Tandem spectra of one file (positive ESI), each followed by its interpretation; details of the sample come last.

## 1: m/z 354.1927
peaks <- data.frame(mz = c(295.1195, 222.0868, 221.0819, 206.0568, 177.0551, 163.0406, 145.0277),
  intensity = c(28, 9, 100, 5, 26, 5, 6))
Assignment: Ion C18H28NO6+, likely [M]+ of C18H28NO6; structure open. (p = 0.73). It comes off at 2.2 min.
Annotated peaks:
  295.1195 C15H19O6+ loss of C3H9N
  221.0819 C12H13O4+
  177.0551 C10H9O3+
  163.0406 C9H7O3+

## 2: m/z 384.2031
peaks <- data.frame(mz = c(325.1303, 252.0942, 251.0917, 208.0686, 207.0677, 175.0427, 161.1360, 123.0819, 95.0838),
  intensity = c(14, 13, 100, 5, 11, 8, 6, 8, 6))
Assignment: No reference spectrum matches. Formula: undetermined. Losses from the precursor: C3H9N to 325.1303. Small ions: 123.0819 C8H11O+. It comes off at 3.2 min.

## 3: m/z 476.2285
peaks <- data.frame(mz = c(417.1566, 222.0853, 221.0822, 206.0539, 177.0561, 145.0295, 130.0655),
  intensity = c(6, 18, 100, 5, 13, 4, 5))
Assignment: Best ion formula, uncertain: C25H34NO8+. (p = 0.62). It comes off at 3.4 min.
Annotated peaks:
  417.1566 C22H25O8+ loss of C3H9N
  221.0822 C12H13O4+
  177.0561 C10H9O3+
  145.0295 C9H5O2+
  130.0655 C9H8N+

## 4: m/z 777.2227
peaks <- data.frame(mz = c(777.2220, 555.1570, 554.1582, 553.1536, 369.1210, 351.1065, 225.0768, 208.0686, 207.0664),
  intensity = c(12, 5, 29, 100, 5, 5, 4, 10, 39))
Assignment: Tentatively COc1cc(C=CC(=O)OC2OC(COC3OC(CO)C(O)C(O)C3O)C(OC(=O)C=Cc3cc(OC)c(O)c(OC)c3)C(O)C2O)cc(OC)c1O or a related isomer (C34H42O19, [M+Na]+). Class: Cinnamic acids and derivatives. (p = 0.52). It comes off at 4.2 min.
Annotated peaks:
  777.2220 precursor
  553.1536 C23H30NaO14+
  225.0768 C11H13O5+
  207.0664 C11H11O4+
Ranked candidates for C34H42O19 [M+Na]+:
  1,2-Disinapoylgentiobiose, COc1cc(C=CC(=O)OC2OC(COC3OC(CO)C(O)C(O)C3O)C(O)C(O)C2OC(=O)C=Cc2cc(OC)c(O)c(OC)c2)cc(OC)c1O, p=21%
  Sibiricose A4, COc1cc(C=CC(=O)OC2C(CO)OC(OC3(CO)OC(CO)C(O)C3OC(=O)C=Cc3cc(OC)c(O)c(OC)c3)C(O)C2O)cc(OC)c1O, p=7%
  COc1cc(C=CC(=O)OCC2OC(OCC3OC(OC(=O)C=Cc4cc(OC)c(O)c(OC)c4)C(O)C(O)C3O)C(O)C(O)C2O)cc(OC)c1O, p=6%
  COc1cc(C=CC(=O)OC2OC(COC3OC(CO)C(O)C(O)C3O)C(OC(=O)C=Cc3cc(OC)c(O)c(OC)c3)C(O)C2O)cc(OC)c1O, p=4%
  3',6-Disinapoylsucrose, COc1cc(C=CC(=O)OCC2OC(OC3(CO)OC(CO)C(O)C3OC(=O)C=Cc3cc(OC)c(O)c(OC)c3)C(O)C(O)C2O)cc(OC)c1O, p=4%
  other, p=58%

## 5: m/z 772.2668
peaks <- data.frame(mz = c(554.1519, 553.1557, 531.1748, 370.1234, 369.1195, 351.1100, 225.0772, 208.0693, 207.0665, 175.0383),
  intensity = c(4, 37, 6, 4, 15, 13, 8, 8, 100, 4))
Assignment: Ion C34H46NO19+, likely [M+NH4]+ of C34H42O19; structure open. Class: Cinnamic acids and derivatives. (p = 0.99). It comes off at 4.2 min.
Annotated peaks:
  553.1557 C25H29O14+
  531.1748 C23H31O14+
  369.1195 C17H21O9+
  351.1100 C17H19O8+
  225.0772 C11H13O5+
  207.0665 C11H11O4+
Ranked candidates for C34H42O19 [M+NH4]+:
  3',6-Disinapoylsucrose, COc1cc(C=CC(=O)OCC2OC(OC3(CO)OC(CO)C(O)C3OC(=O)C=Cc3cc(OC)c(O)c(OC)c3)C(O)C(O)C2O)cc(OC)c1O, p=7%
  Sibiricose A4, COc1cc(C=CC(=O)OC2C(CO)OC(OC3(CO)OC(CO)C(O)C3OC(=O)C=Cc3cc(OC)c(O)c(OC)c3)C(O)C2O)cc(OC)c1O, p=6%
  COc1cc(C=CC(=O)OCC2OC(CO)(OC3OC(CO)C(O)C(OC(=O)C=Cc4cc(OC)c(O)c(OC)c4)C3O)C(O)C2O)cc(OC)c1O, p=5%
  1,2-Disinapoylgentiobiose, COc1cc(C=CC(=O)OC2OC(COC3OC(CO)C(O)C(O)C3O)C(O)C(O)C2OC(=O)C=Cc2cc(OC)c(O)c(OC)c2)cc(OC)c1O, p=4%
  COc1cc(C=CC(=O)OC2C(OC3(CO)OC(CO)C(O)C3OC(=O)C=Cc3cc(OC)c(O)c(OC)c3)OC(CO)C(O)C2O)cc(OC)c1O, p=4%
  other, p=74%

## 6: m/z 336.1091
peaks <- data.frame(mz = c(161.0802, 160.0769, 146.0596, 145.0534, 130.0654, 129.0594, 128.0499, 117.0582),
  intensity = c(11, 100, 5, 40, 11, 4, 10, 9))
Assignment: Tentatively COn1cc(CC2(O)C(=O)OC3C(O)COC32O)c2ccccc21 or a related isomer (C16H17NO7, [M+H]+). (p = 0.53). It comes off at 4.2 min.
Annotated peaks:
  160.0769 C10H10NO+
  145.0534 C9H7NO+•
  130.0654 C9H8N+
  128.0499 C9H6N+
Ranked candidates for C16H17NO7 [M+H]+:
  COn1cc(CC2(O)C(=O)OC3C(O)COC32O)c2ccccc21, p=53%
  other, p=47%

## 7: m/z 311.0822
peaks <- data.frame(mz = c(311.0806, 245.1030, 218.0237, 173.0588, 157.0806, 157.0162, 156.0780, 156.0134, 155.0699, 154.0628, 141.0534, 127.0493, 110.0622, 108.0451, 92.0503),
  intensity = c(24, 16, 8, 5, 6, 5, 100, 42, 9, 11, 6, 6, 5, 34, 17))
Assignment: [M+H]+ of C12H14N4O4S, probably Sulfadimethoxine, COc1cc(NS(=O)(=O)c2ccc(N)cc2)nc(OC)n1. Class: Benzene and substituted derivatives. (p = 0.79). It comes off at 4.3 min.
Annotated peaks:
  311.0806 precursor
  218.0237 C6H8N3O4S+ from *S(=O)(=O)Nc1cc(OC)nc(OC)n1
  156.0780 C6H10N3O2+ from *Nc1cc(OC)nc(OC)n1
  156.0134 C6H6NO2S+ from *S(=O)(=O)c1ccc(N)cc1
  154.0628 C6H8N3O2+ from *Nc1cc(OC)nc(OC)n1
  108.0451 C6H6NO+
  92.0503 C6H6N+ from *c1ccc(N)cc1
Ranked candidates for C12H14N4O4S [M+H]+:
  Sulfadimethoxine, COc1cc(NS(=O)(=O)c2ccc(N)cc2)nc(OC)n1, p=79%
  sulphamoprine, COc1cc(OC)nc(NS(=O)(=O)c2ccc(N)cc2)n1, p=9%
  Sulfadoxine, COc1ncnc(NS(=O)(=O)c2ccc(N)cc2)c1OC, p=5%
  other, p=7%

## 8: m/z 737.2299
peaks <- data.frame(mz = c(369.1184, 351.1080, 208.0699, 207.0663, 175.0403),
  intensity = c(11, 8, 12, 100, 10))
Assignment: Ion C34H41O18+, likely [M+H-H2O]+ of C34H42O19; structure open. Class: Cinnamic acids and derivatives. (p = 0.95). It comes off at 4.4 min.
Annotated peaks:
  369.1184 C17H21O9+
  351.1080 C17H19O8+
  207.0663 C11H11O4+
  175.0403 C10H7O3+
Ranked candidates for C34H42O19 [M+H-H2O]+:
  1,2-Disinapoylgentiobiose, COc1cc(C=CC(=O)OC2OC(COC3OC(CO)C(O)C(O)C3O)C(O)C(O)C2OC(=O)C=Cc2cc(OC)c(O)c(OC)c2)cc(OC)c1O, p=6%
  3',6-Disinapoylsucrose, COc1cc(C=CC(=O)OCC2OC(OC3(CO)OC(CO)C(O)C3OC(=O)C=Cc3cc(OC)c(O)c(OC)c3)C(O)C(O)C2O)cc(OC)c1O, p=6%
  COc1cc(C=CC(=O)OCC2OC(CO)(OC3OC(CO)C(O)C(OC(=O)C=Cc4cc(OC)c(O)c(OC)c4)C3O)C(O)C2O)cc(OC)c1O, p=3%
  other, p=85%

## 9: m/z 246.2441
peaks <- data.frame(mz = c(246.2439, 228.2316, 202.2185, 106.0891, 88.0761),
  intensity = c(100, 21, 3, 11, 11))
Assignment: Composition C14H32NO2+; not identified further. A better scan would help confirm this. It comes off at 5.0 min.

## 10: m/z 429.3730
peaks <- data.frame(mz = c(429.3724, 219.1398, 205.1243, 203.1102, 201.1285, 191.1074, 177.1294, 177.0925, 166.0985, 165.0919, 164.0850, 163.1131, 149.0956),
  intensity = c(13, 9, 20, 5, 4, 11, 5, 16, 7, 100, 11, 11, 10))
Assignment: Ion C29H49O2+, likely [M+H]+ of C29H48O2; structure open. Class: Prenol lipids. (p = 0.73). It comes off at 10.3 min.
Annotated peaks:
  429.3724 precursor
  219.1398 C14H19O2+
  205.1243 C13H17O2+
  201.1285 C14H17O+
  191.1074 C12H15O2+
  177.1294 C12H17O+
  177.0925 C11H13O2+
  165.0919 C10H13O2+
  164.0850 C10H12O2+•
  163.1131 C11H15O+
Ranked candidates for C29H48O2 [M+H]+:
  C=C(C)CCCC(C)CCCC(C)CCCC1(C)CCc2c(C)c(O)c(C)c(C)c2O1, p=30%
  C=C(C)C(CCC(C)CCCC(C)C)CCC1(C)CCc2c(C)c(O)c(C)c(C)c2O1, p=3%
  other, p=67%

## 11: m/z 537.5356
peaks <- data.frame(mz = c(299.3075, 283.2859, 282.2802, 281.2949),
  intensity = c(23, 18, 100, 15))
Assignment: Tentatively N-[2-(hexadecanoylamino)ethyl]hexadecanamide, CCCCCCCCCCCCCCCC(=O)NCCNC(=O)CCCCCCCCCCCCCCC or a related isomer (C34H68N2O2, [M+H]+). Class: Fatty Acyls. (p = 0.68). It comes off at 11.9 min.
Annotated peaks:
  299.3075 C18H39N2O+
  282.2802 C18H36NO+
Ranked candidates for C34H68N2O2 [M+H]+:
  N-[2-(hexadecanoylamino)ethyl]hexadecanamide, CCCCCCCCCCCCCCCC(=O)NCCNC(=O)CCCCCCCCCCCCCCC, p=68%
  other, p=32%

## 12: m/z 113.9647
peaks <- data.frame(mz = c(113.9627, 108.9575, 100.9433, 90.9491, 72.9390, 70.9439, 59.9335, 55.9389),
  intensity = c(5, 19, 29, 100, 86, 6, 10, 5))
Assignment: Reads as inorganic or metal-containing ion. (p = 0.80). It comes off at 13.3 min.

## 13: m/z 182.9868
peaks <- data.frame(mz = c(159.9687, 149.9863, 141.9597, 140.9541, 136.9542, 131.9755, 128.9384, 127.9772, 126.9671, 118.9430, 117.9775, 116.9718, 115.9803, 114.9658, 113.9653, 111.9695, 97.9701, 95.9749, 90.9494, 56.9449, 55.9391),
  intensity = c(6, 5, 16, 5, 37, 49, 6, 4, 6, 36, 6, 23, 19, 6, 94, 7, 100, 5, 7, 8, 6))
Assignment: Reads as inorganic or metal-containing ion. (p = 0.80). It comes off at 13.3 min.

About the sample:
Source given for the study: food metagenome
Acquired on: maXis
Preparation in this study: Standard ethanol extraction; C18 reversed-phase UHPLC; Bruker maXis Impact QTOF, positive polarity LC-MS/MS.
Extract: ethanol
Method: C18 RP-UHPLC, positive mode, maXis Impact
Data set: GFOP - Food - Plate20 fruit/veg
Tags: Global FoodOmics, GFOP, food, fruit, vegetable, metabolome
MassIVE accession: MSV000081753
